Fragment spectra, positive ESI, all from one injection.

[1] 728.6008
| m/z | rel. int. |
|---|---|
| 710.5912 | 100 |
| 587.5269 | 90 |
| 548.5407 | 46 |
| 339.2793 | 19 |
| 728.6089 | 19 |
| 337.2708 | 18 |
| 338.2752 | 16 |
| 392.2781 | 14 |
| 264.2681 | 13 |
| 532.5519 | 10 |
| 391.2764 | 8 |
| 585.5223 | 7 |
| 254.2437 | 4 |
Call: Ion C42H82NO8+, likely [M+H]+ of C42H81NO8; structure open. Class: Sphingolipids. Confidence 0.87. RT = 6.8 min.
Peak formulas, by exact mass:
- 728.6089: precursor
- 710.5912: C42H80NO7+ (loss of H2O)
- 587.5269: C35H71O6+
- 585.5223: C39H69O3+
- 548.5407: C36H70NO2+
- 392.2781: C23H38NO4+
- 264.2681: C18H34N+

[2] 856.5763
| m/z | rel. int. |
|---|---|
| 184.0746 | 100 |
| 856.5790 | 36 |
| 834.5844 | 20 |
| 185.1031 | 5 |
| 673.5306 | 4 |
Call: Best ion formula, uncertain: C48H84NNaO8P+. Class: Glycerophospholipids. This scan alone may not settle the call. Confidence 0.86. RT = 6.8 min

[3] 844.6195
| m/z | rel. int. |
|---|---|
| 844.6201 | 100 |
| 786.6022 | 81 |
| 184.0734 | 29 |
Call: Best ion formula, uncertain: C48H88NNaO7P+. This scan alone may not settle the call. RT = 6.7 min

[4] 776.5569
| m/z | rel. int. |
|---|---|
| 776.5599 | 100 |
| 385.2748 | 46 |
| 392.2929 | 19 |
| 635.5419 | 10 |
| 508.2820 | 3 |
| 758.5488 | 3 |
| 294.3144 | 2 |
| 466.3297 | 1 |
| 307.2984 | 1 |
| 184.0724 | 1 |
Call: Tentatively the lipid PE O-40:7 (C45H78NO7P, [M+H]+). Confidence 0.51. RT = 7.2 min.
Peak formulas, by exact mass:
- 776.5599: precursor
- 758.5488: C45H77NO6P+ (loss of H2O)
- 635.5419: C43H71O3+
- 508.2820: C27H43NO6P+
- 385.2748: C25H37O3+
- 294.3144: C20H40N+

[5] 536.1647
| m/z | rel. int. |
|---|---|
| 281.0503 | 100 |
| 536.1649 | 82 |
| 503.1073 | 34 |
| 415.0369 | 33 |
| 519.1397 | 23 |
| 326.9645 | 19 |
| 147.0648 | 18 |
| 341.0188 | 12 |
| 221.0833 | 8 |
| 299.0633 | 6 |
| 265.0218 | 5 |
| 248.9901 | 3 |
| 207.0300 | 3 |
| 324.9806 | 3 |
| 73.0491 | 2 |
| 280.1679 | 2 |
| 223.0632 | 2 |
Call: Reads as siloxane background ion. Confidence 0.95. RT = 6.8 min

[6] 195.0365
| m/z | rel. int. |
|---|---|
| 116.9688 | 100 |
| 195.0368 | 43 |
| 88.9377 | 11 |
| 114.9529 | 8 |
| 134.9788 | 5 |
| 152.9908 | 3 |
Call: Reads as inorganic or metal-containing ion. Confidence 0.80. RT = 7.0 min

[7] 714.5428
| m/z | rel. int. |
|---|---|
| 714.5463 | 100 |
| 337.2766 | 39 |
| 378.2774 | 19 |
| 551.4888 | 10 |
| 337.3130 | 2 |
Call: Best ion formula, uncertain: C40H77NO7P+. Class: Glycerophospholipids. Confidence 0.78. RT = 7.1 min.
Peak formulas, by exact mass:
- 714.5463: precursor
- 337.2766: C24H35N+•

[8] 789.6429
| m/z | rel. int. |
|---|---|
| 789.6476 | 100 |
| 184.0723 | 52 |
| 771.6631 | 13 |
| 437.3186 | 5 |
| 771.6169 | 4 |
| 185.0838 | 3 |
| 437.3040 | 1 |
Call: Best ion formula, uncertain: C44H90N2O7P+. This scan alone may not settle the call. Confidence 0.68. RT = 6.6 min.
Peak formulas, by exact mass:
- 789.6476: precursor
- 184.0723: C9H12O4+•

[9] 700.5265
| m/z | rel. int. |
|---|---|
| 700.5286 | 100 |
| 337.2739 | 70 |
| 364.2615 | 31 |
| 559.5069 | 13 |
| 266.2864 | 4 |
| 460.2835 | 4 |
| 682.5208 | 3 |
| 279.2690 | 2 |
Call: Tentatively the lipid PE O-34:3 (C39H74NO7P, [M+H]+). Confidence 0.58. RT = 6.7 min.
Peak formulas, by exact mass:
- 700.5286: precursor
- 682.5208: C39H73NO6P+ (loss of H2O)
- 559.5069: C37H67O3+
- 460.2835: C23H43NO6P+
- 364.2615: C18H39NO4P+
- 337.2739: C21H37O3+

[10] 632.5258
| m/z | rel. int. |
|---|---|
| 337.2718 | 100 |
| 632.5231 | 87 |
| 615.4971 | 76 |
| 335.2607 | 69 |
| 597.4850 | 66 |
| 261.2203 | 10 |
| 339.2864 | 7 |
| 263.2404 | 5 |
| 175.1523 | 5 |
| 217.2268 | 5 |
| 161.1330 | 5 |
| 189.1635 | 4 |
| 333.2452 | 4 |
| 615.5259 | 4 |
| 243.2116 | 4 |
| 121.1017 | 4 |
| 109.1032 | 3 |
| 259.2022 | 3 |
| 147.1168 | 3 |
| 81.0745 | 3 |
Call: Composition C39H70NO5+; not identified further. Class: Glycerolipids. Confidence 1.00. RT = 6.9 min.
Peak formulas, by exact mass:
- 632.5231: precursor
- 615.4971: C39H67O5+ (loss of NH3)
- 597.4850: C39H65O4+ (loss of H2O + NH3)
- 335.2607: C24H33N+•
- 261.2203: C18H29O+
- 189.1635: C14H21+
- 161.1330: C12H17+

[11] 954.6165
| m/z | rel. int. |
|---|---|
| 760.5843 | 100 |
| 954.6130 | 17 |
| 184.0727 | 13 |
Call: Best ion formula, uncertain: C53H90NNaO10P+. Another ion of the same compound would help confirm this. RT = 6.7 min

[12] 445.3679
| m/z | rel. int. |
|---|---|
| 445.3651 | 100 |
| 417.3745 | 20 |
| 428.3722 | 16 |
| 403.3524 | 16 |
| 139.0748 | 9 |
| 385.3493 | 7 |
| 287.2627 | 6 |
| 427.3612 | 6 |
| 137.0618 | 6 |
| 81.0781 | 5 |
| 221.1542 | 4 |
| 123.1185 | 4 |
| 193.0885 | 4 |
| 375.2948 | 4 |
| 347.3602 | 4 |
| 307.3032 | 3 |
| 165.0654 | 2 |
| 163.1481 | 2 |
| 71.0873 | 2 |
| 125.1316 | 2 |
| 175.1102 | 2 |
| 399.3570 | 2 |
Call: Best ion formula, uncertain: C29H49O3+. RT = 6.4 min

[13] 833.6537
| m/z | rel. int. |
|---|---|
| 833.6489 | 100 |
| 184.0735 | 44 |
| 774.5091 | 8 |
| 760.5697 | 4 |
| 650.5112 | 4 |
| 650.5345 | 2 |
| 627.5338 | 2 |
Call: Tentatively the lipid SM 44:6;O2 (C49H89N2O6P, [M+H]+). Confidence 0.59. RT = 6.6 min.
Peak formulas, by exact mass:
- 833.6489: precursor
- 184.0735: C5H15NO4P+

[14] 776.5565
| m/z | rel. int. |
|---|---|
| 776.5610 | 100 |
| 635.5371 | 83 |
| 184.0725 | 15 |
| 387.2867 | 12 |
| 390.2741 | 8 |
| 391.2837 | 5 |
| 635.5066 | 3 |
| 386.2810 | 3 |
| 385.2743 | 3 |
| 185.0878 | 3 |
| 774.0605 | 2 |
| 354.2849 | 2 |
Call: Composition C45H79NO7P+; not identified further. RT = 6.8 min

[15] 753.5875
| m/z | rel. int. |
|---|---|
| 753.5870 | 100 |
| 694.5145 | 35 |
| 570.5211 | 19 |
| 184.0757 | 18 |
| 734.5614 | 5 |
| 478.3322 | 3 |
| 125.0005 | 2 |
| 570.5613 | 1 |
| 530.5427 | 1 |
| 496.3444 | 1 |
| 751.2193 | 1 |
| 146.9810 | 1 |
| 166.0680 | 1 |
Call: Ion C41H83N2NaO6P+, likely [M+Na]+ of C41H83N2O6P; structure open. Class: Sphingolipids. Confidence 0.84. RT = 6.5 min.
Peak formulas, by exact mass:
- 753.5870: precursor
- 694.5145: C38H74NNaO6P+ (loss of C3H9N)
- 570.5211: C36H69NNaO2+
- 478.3322: C24H49NO6P+
- 184.0757: C12H10NO+

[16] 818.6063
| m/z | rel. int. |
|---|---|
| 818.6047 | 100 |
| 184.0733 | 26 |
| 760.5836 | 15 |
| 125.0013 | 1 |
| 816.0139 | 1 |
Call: Ion C48H85NO7P+, likely [M+H]+ of C48H84NO7P; structure open. Class: Glycerophospholipids. Confidence 0.88. RT = 6.6 min.
Peak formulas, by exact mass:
- 818.6047: precursor
- 184.0733: C5H15NO4P+

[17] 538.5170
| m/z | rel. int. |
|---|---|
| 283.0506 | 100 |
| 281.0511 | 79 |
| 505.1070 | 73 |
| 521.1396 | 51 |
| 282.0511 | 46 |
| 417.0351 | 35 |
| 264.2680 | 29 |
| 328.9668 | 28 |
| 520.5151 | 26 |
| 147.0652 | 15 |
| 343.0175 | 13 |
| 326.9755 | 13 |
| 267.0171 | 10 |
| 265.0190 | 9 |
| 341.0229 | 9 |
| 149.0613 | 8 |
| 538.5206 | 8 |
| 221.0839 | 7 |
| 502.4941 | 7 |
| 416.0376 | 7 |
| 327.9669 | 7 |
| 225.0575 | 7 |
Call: Composition C34H68NO3+; not identified further. Some main peaks are unassigned, so the spectrum may be mixed. RT = 6.8 min

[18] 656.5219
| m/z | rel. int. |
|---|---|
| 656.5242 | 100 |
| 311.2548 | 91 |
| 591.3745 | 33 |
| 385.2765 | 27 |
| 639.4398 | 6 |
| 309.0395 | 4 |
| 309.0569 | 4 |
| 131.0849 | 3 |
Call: Composition C41H70NO5+; not identified further. RT = 7.0 min

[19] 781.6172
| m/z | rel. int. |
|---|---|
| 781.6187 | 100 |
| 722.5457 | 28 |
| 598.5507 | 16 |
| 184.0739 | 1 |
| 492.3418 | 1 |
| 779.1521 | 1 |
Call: Ion C43H87N2NaO6P+, likely [M+Na]+ of C43H87N2O6P; structure open. Class: Sphingolipids. Confidence 0.96. RT = 7.2 min.
Peak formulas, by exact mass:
- 781.6187: precursor
- 722.5457: C40H78NNaO6P+ (loss of C3H9N)

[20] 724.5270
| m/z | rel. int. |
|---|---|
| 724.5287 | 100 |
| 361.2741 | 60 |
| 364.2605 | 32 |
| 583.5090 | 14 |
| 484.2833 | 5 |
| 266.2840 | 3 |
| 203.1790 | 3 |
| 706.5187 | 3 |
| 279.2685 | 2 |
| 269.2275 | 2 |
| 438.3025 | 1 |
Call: Tentatively the lipid PE O-36:5 (C41H74NO7P, [M+H]+). Confidence 0.59. RT = 6.7 min.
Peak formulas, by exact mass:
- 724.5287: precursor
- 706.5187: C41H73NO6P+ (loss of H2O)
- 583.5090: C39H67O3+
- 484.2833: C25H43NO6P+
- 364.2605: C18H39NO4P+
- 361.2741: C23H37O3+
- 266.2840: C18H36N+
- 203.1790: C15H23+

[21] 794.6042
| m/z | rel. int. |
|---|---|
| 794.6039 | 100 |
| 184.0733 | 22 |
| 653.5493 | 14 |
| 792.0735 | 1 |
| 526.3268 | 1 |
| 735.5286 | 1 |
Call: Ion C46H85NO7P+, likely [M+H]+ of C46H84NO7P; structure open. Class: Glycerophospholipids. Confidence 0.84. RT = 7.2 min.
Peak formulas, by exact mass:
- 794.6039: precursor
- 184.0733: C5H15NO4P+

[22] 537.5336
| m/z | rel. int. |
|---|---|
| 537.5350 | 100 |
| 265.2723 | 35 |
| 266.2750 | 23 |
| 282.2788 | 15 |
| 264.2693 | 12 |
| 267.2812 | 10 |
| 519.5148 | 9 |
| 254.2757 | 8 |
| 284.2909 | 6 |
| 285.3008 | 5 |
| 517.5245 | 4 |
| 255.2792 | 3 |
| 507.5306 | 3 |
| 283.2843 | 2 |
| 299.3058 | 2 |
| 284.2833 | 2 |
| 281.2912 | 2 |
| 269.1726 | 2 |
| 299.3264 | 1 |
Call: Best ion formula, uncertain: C34H69N2O2+. RT = 7.1 min

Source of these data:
Organism or sample type: Homo sapiens
Study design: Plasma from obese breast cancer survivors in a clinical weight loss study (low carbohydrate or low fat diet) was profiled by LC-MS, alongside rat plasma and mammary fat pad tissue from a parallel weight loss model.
Run details: method: QTOF positive mode; material: plasma
Study: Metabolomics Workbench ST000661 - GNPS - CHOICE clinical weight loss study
